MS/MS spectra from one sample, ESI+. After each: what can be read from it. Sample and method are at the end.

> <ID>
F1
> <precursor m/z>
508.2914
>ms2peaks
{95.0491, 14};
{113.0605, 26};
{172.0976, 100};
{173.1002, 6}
Best ion formula, uncertain: C27H42NO8+. Elutes at 409 s.
Peak formulas, by exact mass: 172.0976 C8H14NO3+; 113.0605 C6H9O2+; 95.0491 C6H7O+

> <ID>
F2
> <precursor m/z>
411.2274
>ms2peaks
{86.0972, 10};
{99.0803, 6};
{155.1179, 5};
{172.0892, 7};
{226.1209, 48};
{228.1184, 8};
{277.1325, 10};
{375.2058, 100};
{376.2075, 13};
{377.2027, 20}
Losses from the precursor: 2 H2O to 375.2058. Low-mass fragments fit 86.0972 C5H12N+. Elutes at 413 s.

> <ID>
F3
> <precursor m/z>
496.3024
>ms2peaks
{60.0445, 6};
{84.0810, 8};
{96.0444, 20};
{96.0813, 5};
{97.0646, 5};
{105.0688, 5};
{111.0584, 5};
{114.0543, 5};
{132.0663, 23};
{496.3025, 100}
Low-mass fragments fit 132.0663 C5H10NO3+, 96.0813 C6H10N+, 84.0810 C5H10N+, 60.0445 C2H6NO+. Possible markers: 84.0810 (lysine or pipecolate immonium). Elutes at 413 s.

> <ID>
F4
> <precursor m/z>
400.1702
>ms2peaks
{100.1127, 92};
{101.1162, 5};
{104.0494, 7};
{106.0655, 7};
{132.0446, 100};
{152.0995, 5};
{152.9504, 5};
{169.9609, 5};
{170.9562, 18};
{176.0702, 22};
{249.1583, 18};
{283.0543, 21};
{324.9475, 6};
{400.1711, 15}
Low-mass fragments fit 106.0655 C7H8N+, 104.0494 C7H6N+, 100.1127 C6H14N+. Elutes at 415 s.

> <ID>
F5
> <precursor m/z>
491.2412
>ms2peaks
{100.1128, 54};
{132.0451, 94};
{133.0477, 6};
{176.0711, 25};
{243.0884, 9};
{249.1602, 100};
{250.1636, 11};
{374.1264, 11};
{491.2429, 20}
Ion C26H31N6O4+, likely [M+H]+ of C26H30N6O4; structure open. Elutes at 417 s.
Peak formulas, by exact mass: 491.2429 C26H31N6O4+ (precursor); 374.1264 C20H16N5O3+ (loss of C6H15NO); 249.1602 C14H21N2O2+; 243.0884 C12H11N4O2+; 176.0711 C10H10NO2+; 132.0451 C8H6NO+; 100.1128 C6H14N+

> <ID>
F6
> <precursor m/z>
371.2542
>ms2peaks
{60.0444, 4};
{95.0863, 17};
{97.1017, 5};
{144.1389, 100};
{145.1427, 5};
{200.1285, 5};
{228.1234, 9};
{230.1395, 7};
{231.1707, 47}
Ion C19H35N2O5+, likely [M+H]+ of C19H34N2O5; structure open. Elutes at 417 s.
Peak formulas, by exact mass: 231.1707 C11H23N2O3+ (loss of C8H12O2); 230.1395 C11H20NO4+ (loss of C8H15NO); 228.1234 C11H18NO4+ (loss of C8H17NO); 200.1285 C10H18NO3+ (loss of C9H17NO2); 144.1389 C8H18NO+; 97.1017 C7H13+; 95.0863 C7H11+; 60.0444 C2H6NO+

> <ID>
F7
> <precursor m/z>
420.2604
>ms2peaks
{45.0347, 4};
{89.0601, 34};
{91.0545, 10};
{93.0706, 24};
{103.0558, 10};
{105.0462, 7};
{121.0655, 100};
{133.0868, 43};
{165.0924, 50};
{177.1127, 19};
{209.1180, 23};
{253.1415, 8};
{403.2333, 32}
[M+NH4]+ of C20H34O8, probably OCCOCCOCCOCCOCCOCCOCCOc1ccccc1. Class: Phenol ethers. Elutes at 420 s.
Chance of each structure for C20H34O8 [M+NH4]+: OCCOCCOCCOCCOCCOCCOCCOc1ccccc1 (0.78); none of these (0.22)
Peak formulas, by exact mass: 403.2333 C20H35O8+ (loss of NH3); 209.1180 C12H17O3+ from *CCOCCOCCOc1ccccc1; 177.1127 C8H17O4+ from *CCOCCOCCOCCO; 165.0924 C10H13O2+ from *CCOCCOc1ccccc1; 133.0868 C6H13O3+ from *CCOCCOCCO; 121.0655 C8H9O+ from *CCOc1ccccc1; 93.0706 C7H9+; 91.0545 C7H7+; 89.0601 C4H9O2+ from *CCOCCO; 45.0347 C2H5O+

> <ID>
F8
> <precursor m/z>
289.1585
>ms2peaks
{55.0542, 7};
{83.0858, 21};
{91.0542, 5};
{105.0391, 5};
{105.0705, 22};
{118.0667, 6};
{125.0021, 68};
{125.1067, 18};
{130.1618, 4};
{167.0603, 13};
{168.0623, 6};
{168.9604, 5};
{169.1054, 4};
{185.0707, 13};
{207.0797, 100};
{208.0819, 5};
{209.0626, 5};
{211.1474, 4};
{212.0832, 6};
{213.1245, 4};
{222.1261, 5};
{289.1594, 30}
Best ion formula, uncertain: C13H25N2O3S+. Elutes at 425 s.
Chance of each structure for C13H24N2O3S [M+H]+: (cyclohexylamino)-cyclohexyliminomethanesulfonic acid, O=S(=O)(O)C(=NC1CCCCC1)NC1CCCCC1 (0.46); none of these (0.54)
Peak formulas, by exact mass: 289.1594 C13H25N2O3S+ (precursor); 213.1245 C10H17N2O3+ (loss of C3H8S); 207.0797 C7H15N2O3S+ (loss of C6H10); 169.1054 C10H17S+ (loss of C3H8N2O3); 118.0667 C8H8N+ (loss of C5H17NO3S); 105.0705 C8H9+ (loss of C5H16N2O3S); 91.0542 C7H7+ (loss of C6H18N2O3S); 83.0858 C6H11+; 55.0542 C4H7+

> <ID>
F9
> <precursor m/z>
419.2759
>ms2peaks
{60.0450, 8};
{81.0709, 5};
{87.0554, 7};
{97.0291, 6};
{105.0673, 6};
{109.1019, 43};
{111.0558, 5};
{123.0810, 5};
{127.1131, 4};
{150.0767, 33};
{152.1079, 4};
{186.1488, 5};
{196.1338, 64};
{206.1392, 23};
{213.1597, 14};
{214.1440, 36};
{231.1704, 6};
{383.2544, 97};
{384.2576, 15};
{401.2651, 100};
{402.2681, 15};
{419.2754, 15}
Best ion formula, uncertain: C20H39N2O7+. Elutes at 425 s.
Peak formulas, by exact mass: 419.2754 C20H39N2O7+ (precursor); 401.2651 C20H37N2O6+ (loss of H2O); 383.2544 C20H35N2O5+ (loss of 2 H2O); 231.1704 C11H23N2O3+ (loss of C9H16O4); 214.1440 C11H20NO3+; 213.1597 C11H21N2O2+; 206.1392 C9H20NO4+; 196.1338 C11H18NO2+; 186.1488 C10H20NO2+; 152.1079 C9H14NO+; 150.0767 C5H12NO4+; 127.1131 C8H15O+; 123.0810 C8H11O+; 111.0558 C5H7N2O+; 109.1019 C8H13+; 105.0673 C3H9N2O2+; 97.0291 C5H5O2+; 87.0554 C3H7N2O+; 81.0709 C6H9+; 60.0450 C2H6NO+

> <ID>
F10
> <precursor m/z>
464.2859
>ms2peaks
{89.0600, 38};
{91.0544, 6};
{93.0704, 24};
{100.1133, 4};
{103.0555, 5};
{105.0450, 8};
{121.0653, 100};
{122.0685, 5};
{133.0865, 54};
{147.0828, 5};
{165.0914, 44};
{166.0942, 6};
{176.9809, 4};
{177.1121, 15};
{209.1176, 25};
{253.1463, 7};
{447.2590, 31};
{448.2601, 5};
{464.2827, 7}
Tentatively OCCOCCOCCOCCOCCOCCOCCOCCOc1ccccc1 (C22H38O9, [M+NH4]+). Elutes at 428 s.
Chance of each structure for C22H38O9 [M+NH4]+: OCCOCCOCCOCCOCCOCCOCCOCCOc1ccccc1 (0.67); none of these (0.33)
Peak formulas, by exact mass: 464.2827 C22H42NO9+ (precursor); 447.2590 C22H39O9+ (loss of NH3); 209.1176 C12H17O3+; 177.1121 C8H17O4+; 165.0914 C10H13O2+; 133.0865 C6H13O3+; 121.0653 C8H9O+; 103.0555 C8H7+; 93.0704 C7H9+; 91.0544 C7H7+; 89.0600 C4H9O2+

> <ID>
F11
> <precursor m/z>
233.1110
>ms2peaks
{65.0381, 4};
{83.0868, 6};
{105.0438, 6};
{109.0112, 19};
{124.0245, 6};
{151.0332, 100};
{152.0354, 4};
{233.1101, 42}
[M+H]+ of C13H16N2S, probably N-Cyclohexyl-1,3-benzothiazol-2-amine, c1ccc2sc(NC3CCCCC3)nc2c1. Elutes at 431 s.
Chance of each structure for C13H16N2S [M+H]+: N-Cyclohexyl-1,3-benzothiazol-2-amine, c1ccc2sc(NC3CCCCC3)nc2c1 (0.77); none of these (0.23)
Peak formulas, by exact mass: 233.1101 C13H17N2S+ (precursor); 151.0332 C7H7N2S+ from *Nc1nc2ccccc2s1; 109.0112 C6H5S+ (loss of C7H12N2); 83.0868 C6H11+ from *C1CCCCC1; 65.0381 C5H5+ (loss of C8H12N2S)

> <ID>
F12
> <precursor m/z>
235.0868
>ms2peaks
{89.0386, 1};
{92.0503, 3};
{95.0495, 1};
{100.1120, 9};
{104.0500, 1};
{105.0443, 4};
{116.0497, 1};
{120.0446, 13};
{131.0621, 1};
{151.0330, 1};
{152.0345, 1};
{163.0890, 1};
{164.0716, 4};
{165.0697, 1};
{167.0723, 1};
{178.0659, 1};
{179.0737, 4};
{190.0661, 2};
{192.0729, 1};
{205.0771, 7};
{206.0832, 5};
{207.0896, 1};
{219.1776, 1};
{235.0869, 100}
Best ion formula, uncertain: C15H11N2O+. This scan alone may not settle the call. Elutes at 431 s.
Peak formulas, by exact mass: 235.0869 C15H11N2O+ (precursor); 205.0771 C14H9N2+ (loss of CH2O); 190.0661 C14H8N+ (loss of CH3NO); 179.0737 C13H9N+•; 178.0659 C13H8N+ (loss of C2H3NO); 165.0697 C13H9+ (loss of C2H2N2O); 120.0446 C7H6NO+ (loss of C8H5N); 116.0497 C8H6N+ (loss of C7H5NO); 105.0443 C6H5N2+ (loss of C9H6O); 104.0500 C7H6N+ (loss of C8H5NO); 92.0503 C6H6N+ (loss of C9H5NO); 89.0386 C7H5+ (loss of C8H6N2O)

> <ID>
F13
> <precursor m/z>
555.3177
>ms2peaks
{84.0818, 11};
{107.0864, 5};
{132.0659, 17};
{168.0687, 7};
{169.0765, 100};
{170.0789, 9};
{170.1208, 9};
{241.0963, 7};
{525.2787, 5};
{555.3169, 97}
Low-mass fragments fit 132.0659 C5H10NO3+, 107.0864 C8H11+, 84.0818 C5H10N+. Elutes at 434 s.

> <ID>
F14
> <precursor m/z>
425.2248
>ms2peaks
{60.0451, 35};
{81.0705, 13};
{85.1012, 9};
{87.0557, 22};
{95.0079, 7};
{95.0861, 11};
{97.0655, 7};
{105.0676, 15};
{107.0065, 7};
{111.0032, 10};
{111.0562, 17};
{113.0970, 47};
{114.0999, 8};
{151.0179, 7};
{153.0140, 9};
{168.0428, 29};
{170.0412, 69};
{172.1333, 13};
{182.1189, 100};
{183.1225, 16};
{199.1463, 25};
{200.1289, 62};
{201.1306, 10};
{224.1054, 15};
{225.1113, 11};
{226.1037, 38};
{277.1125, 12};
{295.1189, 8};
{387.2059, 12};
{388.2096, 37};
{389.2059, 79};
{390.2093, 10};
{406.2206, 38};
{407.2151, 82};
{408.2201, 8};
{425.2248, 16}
Best ion formula, uncertain: C25H30FN2O3+. Elutes at 434 s.
Peak formulas, by exact mass: 425.2248 C25H30FN2O3+ (precursor); 407.2151 C25H28FN2O2+ (loss of H2O); 389.2059 C25H26FN2O+ (loss of 2 H2O); 226.1037 C15H13FN+ (loss of C10H17NO3); 200.1289 C10H18NO3+; 172.1333 C9H18NO2+; 170.0412 C11H5FN+; 113.0970 C7H13O+; 97.0655 C6H9O+; 95.0861 C7H11+; 87.0557 C3H7N2O+; 85.1012 C6H13+; 81.0705 C6H9+; 60.0451 C2H6NO+

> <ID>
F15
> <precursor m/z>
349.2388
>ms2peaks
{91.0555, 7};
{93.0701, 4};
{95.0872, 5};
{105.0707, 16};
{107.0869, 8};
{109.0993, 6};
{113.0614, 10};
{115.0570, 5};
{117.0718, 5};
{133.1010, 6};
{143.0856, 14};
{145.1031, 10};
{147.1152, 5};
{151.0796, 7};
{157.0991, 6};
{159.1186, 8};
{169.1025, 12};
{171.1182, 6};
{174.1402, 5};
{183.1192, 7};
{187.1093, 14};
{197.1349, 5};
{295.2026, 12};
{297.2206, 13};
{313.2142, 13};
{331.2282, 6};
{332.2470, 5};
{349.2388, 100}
Ion C21H33O4+, likely [M+H]+ of C21H32O4; structure open. Elutes at 435 s.

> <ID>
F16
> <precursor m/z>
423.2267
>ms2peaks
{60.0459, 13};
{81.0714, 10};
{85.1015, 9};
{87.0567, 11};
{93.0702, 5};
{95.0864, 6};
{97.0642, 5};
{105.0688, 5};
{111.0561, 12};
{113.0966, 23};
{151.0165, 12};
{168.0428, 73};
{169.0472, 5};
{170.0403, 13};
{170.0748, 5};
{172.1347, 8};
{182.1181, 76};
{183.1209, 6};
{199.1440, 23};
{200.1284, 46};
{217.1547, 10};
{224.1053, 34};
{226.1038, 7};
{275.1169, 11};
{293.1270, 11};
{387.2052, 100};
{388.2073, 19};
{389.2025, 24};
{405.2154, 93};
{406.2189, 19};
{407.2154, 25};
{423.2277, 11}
Ion C20H36KN2O5+, likely [M+K]+ of C20H36N2O5; structure open. Another ion of the same compound would help confirm this. Elutes at 435 s.
Peak formulas, by exact mass: 423.2277 C20H36KN2O5+ (precursor); 405.2154 C20H34KN2O4+ (loss of H2O); 387.2052 C20H32KN2O3+ (loss of 2 H2O); 293.1270 C13H22KN2O3+ (loss of C7H14O2); 275.1169 C13H20KN2O2+ (loss of C7H16O3); 224.1053 C10H19KNO2+ (loss of C10H17NO3); 217.1547 C10H21N2O3+; 200.1284 C10H18NO3+; 199.1440 C10H19N2O2+; 182.1181 C10H16NO2+; 172.1347 C9H18NO2+; 168.0428 C6H11KNO2+; 151.0165 C6H8KO2+; 113.0966 C7H13O+; 111.0561 C5H7N2O+; 95.0864 C7H11+; 93.0702 C7H9+; 85.1015 C6H13+

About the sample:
Source: Streptomyces sp. BRA-346
Mass spectrometer: ESI-qQTOF Impact II
Sample metadata: treatment: no elicitor (control); medium: A1 medium
Dataset: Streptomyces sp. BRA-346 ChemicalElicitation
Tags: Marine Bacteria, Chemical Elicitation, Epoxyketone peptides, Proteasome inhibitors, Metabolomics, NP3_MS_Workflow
